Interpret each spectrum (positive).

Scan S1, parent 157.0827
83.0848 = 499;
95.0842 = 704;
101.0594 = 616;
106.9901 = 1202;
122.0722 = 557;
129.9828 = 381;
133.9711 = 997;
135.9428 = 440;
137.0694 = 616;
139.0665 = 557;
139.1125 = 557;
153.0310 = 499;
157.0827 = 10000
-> Tentative composition C6H14NaO3+. This scan alone may not settle the call. Retention time: 4.3 min.

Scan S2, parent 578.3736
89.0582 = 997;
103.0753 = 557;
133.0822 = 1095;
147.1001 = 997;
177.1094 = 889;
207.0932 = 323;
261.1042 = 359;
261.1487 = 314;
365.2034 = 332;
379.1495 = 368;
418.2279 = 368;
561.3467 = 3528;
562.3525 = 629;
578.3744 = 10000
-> Fragments with one fitting formula: 103.0753 C5H11O2+. Retention time: 4.3 min.

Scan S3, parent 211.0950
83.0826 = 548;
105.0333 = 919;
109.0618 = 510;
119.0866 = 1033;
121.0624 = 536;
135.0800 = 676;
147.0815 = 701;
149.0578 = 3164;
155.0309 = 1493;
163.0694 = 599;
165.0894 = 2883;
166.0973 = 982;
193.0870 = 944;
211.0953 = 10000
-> Tentative composition C11H15O4+. This scan alone may not settle the call. Retention time: 4.3 min.

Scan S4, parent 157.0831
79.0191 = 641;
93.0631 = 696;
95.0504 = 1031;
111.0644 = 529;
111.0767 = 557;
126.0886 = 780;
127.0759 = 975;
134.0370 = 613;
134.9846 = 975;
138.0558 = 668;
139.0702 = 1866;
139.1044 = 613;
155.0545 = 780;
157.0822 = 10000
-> Tentative composition C6H14NaO3+. This scan alone may not settle the call. Retention time: 4.3 min.

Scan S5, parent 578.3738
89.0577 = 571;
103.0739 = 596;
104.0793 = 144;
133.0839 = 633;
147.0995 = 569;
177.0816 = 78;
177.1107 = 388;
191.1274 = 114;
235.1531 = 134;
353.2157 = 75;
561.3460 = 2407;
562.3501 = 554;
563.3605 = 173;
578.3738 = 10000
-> [M+NH4]+ of C25H52O13; best candidate, uncertain: COCCOCCOCCOCCOCCOCCOCCOCCOCCOCCOCCOCCO. Likely class: Organooxygen compounds. Estimated probability 0.52. Retention time: 4.3 min.
Candidates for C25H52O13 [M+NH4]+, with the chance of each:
COCCOCCOCCOCCOCCOCCOCCOCCOCCOCCOCCOCCO 0.52
something else 0.48
Peak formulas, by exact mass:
103.0739 C5H11O2+
177.1107 C8H17O4+
191.1274 C9H19O4+
235.1531 C11H23O5+
561.3460 C25H53O13+ (NH3 lost)
578.3738 precursor

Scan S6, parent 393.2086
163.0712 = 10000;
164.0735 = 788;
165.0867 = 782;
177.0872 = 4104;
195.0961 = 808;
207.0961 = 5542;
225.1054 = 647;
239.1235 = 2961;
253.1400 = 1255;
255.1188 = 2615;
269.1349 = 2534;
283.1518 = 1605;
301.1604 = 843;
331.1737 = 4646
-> Tentatively COCOCN(CO)c1nc(N(CO)COC)nc(N(COC)COC)n1 or a related isomer (C14H28N6O7, [M+H]+). Estimated probability 0.51. Retention time: 4.3 min.
Candidates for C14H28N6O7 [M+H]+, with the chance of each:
COCOCN(CO)c1nc(N(CO)COC)nc(N(COC)COC)n1 0.35
something else 0.65
Peak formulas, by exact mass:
177.0872 C7H9N6+
195.0961 C6H15N2O5+
207.0961 C7H15N2O5+
253.1400 C12H19N3O3+•
255.1188 C11H17N3O4+•
269.1349 C12H19N3O4+•
283.1518 C13H21N3O4+•
301.1604 C11H21N6O4+ (C3H8O3 lost)

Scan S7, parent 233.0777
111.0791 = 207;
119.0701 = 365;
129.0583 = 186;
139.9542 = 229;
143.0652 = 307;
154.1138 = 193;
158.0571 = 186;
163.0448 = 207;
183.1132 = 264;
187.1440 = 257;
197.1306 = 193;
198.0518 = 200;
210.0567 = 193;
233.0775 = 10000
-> Tentative composition C11H14NaO4+. Retention time: 4.4 min.

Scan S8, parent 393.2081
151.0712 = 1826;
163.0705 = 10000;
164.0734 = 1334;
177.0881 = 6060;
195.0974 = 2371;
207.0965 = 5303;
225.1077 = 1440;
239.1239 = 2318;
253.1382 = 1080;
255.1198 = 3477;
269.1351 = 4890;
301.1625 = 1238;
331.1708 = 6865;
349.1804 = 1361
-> Tentatively COCOCN(CO)c1nc(N(CO)COC)nc(N(COC)COC)n1 or a related isomer (C14H28N6O7, [M+H]+). Estimated probability 0.51. Retention time: 4.4 min.
Candidates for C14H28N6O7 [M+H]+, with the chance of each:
COCOCN(CO)c1nc(N(CO)COC)nc(N(COC)COC)n1 0.35
something else 0.65
Peak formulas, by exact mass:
163.0705 C5H11N2O4+
195.0974 C7H11N6O+
239.1239 C11H17N3O3+•
253.1382 C9H21N2O6+
255.1198 C11H17N3O4+•
269.1351 C12H19N3O4+•
331.1708 C12H23N6O5+ (C2H6O2 lost)
349.1804 C12H25N6O6+ (C2H4O lost)

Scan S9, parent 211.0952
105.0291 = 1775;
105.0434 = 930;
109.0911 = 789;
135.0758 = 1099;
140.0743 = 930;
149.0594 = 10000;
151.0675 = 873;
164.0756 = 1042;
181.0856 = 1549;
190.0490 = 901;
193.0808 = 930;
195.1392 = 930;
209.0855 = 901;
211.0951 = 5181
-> [M+H]+ of C11H14O4, probably 2-(2-Hydroxyethoxy)ethyl benzoate, O=C(OCCOCCO)c1ccccc1. Likely class: Benzene and substituted derivatives. This scan alone may not settle the call. Estimated probability 0.71. Retention time: 4.4 min.
Candidates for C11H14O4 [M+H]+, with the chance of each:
2-(2-Hydroxyethoxy)ethyl benzoate, O=C(OCCOCCO)c1ccccc1 0.71
something else 0.29
Peak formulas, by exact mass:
149.0594 C9H9O2+ (*CCOC(=O)c1ccccc1)
181.0856 C10H13O3+ (CH2O lost)
211.0951 precursor

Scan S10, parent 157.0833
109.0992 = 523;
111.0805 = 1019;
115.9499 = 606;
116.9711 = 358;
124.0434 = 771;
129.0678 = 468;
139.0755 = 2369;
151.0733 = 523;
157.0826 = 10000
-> Tentative composition C6H14NaO3+. This scan alone may not settle the call. Retention time: 4.4 min.

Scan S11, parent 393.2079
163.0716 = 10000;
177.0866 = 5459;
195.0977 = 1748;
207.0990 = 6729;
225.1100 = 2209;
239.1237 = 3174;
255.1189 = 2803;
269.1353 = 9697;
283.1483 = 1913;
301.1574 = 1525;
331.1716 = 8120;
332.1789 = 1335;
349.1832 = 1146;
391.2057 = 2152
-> Tentatively COCOCN(CO)c1nc(N(CO)COC)nc(N(COC)COC)n1 or a related isomer (C14H28N6O7, [M+H]+). Estimated probability 0.51. Retention time: 4.4 min.
Candidates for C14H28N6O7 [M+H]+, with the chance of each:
COCOCN(CO)c1nc(N(CO)COC)nc(N(COC)COC)n1 0.35
something else 0.65
Peak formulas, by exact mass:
163.0716 C6H7N6+
195.0977 C7H11N6O+
207.0990 C10H13N3O2+•
255.1189 C11H17N3O4+•
269.1353 C12H19N3O4+•

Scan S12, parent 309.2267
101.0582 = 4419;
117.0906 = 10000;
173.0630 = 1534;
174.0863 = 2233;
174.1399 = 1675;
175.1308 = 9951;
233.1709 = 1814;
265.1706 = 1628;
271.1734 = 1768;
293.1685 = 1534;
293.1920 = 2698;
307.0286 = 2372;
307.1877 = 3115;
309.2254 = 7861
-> Tentative composition C15H33O6+. Some main peaks are unassigned, so the spectrum may be mixed. Retention time: 4.4 min.

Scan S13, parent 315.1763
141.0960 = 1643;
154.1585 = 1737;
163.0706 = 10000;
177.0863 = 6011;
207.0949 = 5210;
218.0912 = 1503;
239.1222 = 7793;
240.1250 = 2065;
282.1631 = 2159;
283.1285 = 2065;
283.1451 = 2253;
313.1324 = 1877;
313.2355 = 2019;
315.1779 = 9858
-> No confident match or formula. Retention time: 4.4 min.

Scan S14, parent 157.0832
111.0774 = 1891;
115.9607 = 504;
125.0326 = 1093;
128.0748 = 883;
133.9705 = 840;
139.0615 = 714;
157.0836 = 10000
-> C6H14NaO3+; most likely C6H14O3 as [M+Na]+. No structure assigned. Retention time: 4.4 min.

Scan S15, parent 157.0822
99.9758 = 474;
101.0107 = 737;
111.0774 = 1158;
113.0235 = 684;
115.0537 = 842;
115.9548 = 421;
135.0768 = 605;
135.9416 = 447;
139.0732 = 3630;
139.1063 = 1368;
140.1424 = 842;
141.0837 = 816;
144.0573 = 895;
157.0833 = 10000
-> Mass differences fit CH2O2 to 111.0774. Retention time: 4.4 min.

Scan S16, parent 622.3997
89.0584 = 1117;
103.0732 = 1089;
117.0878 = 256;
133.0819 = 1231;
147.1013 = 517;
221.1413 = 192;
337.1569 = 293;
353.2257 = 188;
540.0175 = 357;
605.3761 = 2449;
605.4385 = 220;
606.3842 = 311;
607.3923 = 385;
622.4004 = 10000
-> Fragments with one fitting formula: 147.1013 C7H15O3+, 89.0584 C4H9O2+. Retention time: 4.4 min.

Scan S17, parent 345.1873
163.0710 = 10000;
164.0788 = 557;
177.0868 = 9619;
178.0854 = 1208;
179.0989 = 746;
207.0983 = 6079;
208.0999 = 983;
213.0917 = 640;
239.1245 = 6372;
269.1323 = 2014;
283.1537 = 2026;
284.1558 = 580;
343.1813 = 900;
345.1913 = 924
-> Tentative composition C13H25N6O5+. This ion alone may not settle the call. Estimated probability 0.51. Retention time: 4.5 min.
Peak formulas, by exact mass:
177.0868 C7H9N6+
178.0854 C10H12NO2+
207.0983 C10H13N3O2+•

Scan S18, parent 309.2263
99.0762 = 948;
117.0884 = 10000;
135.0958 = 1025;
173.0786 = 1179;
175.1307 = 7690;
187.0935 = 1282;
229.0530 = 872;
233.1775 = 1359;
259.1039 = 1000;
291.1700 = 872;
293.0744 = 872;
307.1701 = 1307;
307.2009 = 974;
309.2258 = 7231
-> Tentative composition C15H33O6+. This spectrum alone may not be enough to confirm it. Retention time: 4.5 min.

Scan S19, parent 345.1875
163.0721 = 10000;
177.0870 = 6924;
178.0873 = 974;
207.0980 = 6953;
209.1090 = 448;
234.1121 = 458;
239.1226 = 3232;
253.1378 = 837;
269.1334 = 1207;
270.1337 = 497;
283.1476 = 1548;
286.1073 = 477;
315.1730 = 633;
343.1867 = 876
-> Tentative composition C13H25N6O5+. This ion alone may not settle the call. Estimated probability 0.52. Retention time: 4.5 min.
Peak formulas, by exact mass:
163.0721 C6H7N6+
177.0870 C7H9N6+
207.0980 C10H13N3O2+•
239.1226 C9H15N6O2+
269.1334 C10H17N6O3+ (C3H8O2 lost)

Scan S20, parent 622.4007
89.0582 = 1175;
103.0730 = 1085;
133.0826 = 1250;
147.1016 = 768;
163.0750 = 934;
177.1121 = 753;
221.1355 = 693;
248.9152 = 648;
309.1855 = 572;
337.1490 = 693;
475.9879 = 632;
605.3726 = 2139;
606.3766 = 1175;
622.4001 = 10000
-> Tentative composition C27H60NO14+. This scan alone may not settle the call. Retention time: 4.5 min.

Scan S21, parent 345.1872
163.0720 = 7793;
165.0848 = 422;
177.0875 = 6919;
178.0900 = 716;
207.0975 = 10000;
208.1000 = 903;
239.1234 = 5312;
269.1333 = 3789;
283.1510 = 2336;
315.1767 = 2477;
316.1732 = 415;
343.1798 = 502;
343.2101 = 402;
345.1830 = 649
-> Not annotated. Retention time: 4.5 min.

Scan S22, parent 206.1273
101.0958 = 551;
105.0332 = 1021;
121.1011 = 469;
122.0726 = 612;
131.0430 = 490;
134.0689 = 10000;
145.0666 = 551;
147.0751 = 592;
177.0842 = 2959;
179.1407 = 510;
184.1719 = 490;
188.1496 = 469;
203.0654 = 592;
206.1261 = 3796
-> Fragments with one fitting formula: 101.0958 C6H13O+. Retention time: 4.5 min.

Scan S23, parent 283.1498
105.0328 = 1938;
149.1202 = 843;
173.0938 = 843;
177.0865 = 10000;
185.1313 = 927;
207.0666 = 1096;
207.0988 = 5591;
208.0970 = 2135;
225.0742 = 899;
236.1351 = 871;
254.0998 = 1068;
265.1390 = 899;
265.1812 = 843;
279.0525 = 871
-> Tentative composition C11H19N6O3+. May be an in-source fragment. Estimated probability 0.87. Retention time: 4.5 min.
Peak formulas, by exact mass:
105.0328 C7H5O+
177.0865 C7H9N6+
207.0988 C10H13N3O2+•
265.1390 C11H17N6O2+ (H2O lost)

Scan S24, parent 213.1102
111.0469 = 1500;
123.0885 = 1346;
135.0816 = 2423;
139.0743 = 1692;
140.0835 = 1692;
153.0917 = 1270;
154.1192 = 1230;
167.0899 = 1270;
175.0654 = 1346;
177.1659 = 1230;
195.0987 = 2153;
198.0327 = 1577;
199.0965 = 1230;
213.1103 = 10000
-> Mass differences fit H2O to 195.0987. Retention time: 4.5 min.

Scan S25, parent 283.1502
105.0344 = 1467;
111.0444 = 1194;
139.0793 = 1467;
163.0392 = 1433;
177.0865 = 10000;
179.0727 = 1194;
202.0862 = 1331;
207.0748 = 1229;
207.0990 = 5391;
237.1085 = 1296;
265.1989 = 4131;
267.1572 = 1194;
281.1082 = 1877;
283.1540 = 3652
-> Tentative composition C11H19N6O3+. May be an in-source fragment. Retention time: 4.5 min.

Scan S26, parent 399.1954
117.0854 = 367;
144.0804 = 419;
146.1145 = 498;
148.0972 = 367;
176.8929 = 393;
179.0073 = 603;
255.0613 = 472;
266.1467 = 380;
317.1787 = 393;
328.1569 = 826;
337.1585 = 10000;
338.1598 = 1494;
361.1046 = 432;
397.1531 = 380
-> Tentative composition C14H28N6NaO6+. Retention time: 4.5 min.

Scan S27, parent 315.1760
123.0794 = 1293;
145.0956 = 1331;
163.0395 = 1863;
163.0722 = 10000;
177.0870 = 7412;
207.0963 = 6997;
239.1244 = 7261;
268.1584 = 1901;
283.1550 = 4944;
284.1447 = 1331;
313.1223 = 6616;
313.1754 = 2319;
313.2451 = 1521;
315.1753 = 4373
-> Fragments with one fitting formula: 145.0956 C6H13N2O2+, 123.0794 C8H11O+. Retention time: 4.5 min.

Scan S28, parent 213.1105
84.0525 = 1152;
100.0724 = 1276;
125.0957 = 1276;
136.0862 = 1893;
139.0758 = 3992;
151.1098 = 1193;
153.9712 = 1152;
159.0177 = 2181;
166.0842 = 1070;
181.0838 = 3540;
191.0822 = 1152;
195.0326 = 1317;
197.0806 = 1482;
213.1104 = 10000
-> Tentative composition C11H17O4+. This scan alone may not settle the call. Retention time: 4.5 min.

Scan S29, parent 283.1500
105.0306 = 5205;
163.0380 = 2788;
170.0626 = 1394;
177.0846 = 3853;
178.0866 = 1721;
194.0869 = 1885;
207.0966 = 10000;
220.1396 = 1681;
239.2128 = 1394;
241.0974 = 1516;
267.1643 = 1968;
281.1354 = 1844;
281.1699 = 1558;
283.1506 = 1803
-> Tentative composition C11H19N6O3+. May be an in-source fragment. Retention time: 4.5 min.

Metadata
Organism listed for the study: Sediment community
Mass spectrometer: maXis
Run details: extract: ethyl acetate; material: sediment extract; method: maXis
Project: Standards and Controls Relating to Belizean Sediment Metabolome Analysis
